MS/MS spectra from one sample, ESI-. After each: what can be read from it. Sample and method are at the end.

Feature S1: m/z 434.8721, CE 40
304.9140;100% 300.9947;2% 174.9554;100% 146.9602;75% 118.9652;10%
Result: Likely inorganic or metal-containing ion. Confidence 0.80. Retention time: 12.0 min.

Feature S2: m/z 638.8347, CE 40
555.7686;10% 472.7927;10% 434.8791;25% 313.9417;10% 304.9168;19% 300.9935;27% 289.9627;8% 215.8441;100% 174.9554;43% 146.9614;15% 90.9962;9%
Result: Likely inorganic or metal-containing ion. Confidence 0.65. Retention time: 11.9 min.

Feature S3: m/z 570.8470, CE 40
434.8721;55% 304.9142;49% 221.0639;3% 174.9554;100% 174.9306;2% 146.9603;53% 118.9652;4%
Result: Likely inorganic or metal-containing ion. Confidence 0.80. Retention time: 12.0 min.

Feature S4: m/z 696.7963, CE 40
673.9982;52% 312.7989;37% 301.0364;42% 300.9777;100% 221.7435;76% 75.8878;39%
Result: Likely inorganic or metal-containing ion. Confidence 0.65. Retention time: 11.9 min.

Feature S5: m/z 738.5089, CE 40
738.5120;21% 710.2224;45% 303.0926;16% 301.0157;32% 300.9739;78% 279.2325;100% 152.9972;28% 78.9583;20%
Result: Likely the lipid PE 36:4 (C41H74NO8P, [M-H]-). This scan alone may not settle the call. Confidence 0.73. Retention time: 12.0 min.
Fragment ions: 738.5120: C41H73NO8P- precursor; 78.9583: O3P-

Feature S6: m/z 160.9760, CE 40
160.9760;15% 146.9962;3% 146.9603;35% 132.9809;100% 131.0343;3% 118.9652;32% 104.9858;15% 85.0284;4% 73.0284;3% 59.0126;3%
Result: Losses from the precursor: CO to 132.9809, C2H2O to 118.9652. Formula: undetermined. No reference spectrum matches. Retention time: 12.0 min.

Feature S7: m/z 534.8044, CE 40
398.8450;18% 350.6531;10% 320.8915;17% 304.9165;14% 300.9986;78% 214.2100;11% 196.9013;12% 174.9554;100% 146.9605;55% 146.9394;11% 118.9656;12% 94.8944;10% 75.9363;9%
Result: Likely inorganic or metal-containing ion. Confidence 0.80. Retention time: 11.9 min.

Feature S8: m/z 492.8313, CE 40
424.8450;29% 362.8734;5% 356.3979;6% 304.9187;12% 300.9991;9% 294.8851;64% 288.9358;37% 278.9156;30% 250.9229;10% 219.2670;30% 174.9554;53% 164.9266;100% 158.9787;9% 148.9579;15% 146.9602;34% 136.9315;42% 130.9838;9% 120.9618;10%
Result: Likely inorganic or metal-containing ion. Confidence 0.80. Retention time: 12.0 min.

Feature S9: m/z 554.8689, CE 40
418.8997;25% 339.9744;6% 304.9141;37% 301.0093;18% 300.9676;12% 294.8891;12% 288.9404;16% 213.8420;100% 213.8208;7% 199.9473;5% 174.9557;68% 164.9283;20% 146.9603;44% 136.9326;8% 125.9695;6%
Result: Likely inorganic or metal-containing ion. Confidence 0.80. Retention time: 12.0 min.

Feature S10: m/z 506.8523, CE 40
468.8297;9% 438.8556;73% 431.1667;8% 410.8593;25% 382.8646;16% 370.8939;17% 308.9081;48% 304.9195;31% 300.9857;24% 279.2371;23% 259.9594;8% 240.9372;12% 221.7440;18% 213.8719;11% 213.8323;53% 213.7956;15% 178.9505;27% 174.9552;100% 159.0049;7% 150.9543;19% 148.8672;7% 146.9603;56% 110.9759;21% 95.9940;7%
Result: Likely inorganic or metal-containing ion. Confidence 0.80. The spectrum may be mixed. Retention time: 12.0 min.

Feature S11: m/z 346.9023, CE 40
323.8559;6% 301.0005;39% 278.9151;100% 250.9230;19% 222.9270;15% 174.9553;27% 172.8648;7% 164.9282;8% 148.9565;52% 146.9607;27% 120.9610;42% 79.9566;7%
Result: Likely inorganic or metal-containing ion. Confidence 0.80. Retention time: 12.0 min.

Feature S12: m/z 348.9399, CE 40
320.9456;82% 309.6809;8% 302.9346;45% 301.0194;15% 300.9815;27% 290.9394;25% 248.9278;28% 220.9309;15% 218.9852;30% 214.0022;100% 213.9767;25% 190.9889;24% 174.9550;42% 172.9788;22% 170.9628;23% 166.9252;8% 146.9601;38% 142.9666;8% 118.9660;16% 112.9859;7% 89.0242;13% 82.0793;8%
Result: Likely inorganic or metal-containing ion. Confidence 0.65. Retention time: 11.9 min.

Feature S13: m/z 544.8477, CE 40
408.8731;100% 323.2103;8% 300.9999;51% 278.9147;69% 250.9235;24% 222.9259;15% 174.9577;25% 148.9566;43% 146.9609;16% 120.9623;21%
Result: Likely inorganic or metal-containing ion. Confidence 0.80. Retention time: 12.0 min.

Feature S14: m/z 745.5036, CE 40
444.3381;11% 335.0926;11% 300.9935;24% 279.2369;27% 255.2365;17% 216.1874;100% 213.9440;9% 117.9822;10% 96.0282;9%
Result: Ion C40H74O10P-, likely [M-H]- of C40H75O10P; structure open. Class: Glycerophospholipids. This scan alone may not settle the call. Confidence 0.91. Retention time: 12.0 min.
Fragment ions: 216.1874: C16H24-•

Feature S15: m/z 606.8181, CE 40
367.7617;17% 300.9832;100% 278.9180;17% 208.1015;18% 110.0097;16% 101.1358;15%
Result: Likely inorganic or metal-containing ion. Confidence 0.65. Retention time: 11.9 min.

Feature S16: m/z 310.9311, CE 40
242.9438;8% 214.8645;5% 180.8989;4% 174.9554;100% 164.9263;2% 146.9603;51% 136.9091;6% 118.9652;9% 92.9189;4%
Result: Likely inorganic or metal-containing ion. Confidence 0.80. Retention time: 12.0 min.

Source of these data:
Source: Triticum aestivum
Mass spectrometer: Thermo Q Exactive HF-X Orbitrap
Study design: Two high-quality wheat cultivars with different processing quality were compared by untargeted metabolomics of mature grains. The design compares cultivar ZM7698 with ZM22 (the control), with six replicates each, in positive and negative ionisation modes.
Run details: material: grain; method: negative polarity, C18; strain: Zhoumai 22; extract: 80% methanol; chromatography: Reversed phase; Thermo Hypersil GOLD C18 (100 x 2.1mm, 1.9um)
Project: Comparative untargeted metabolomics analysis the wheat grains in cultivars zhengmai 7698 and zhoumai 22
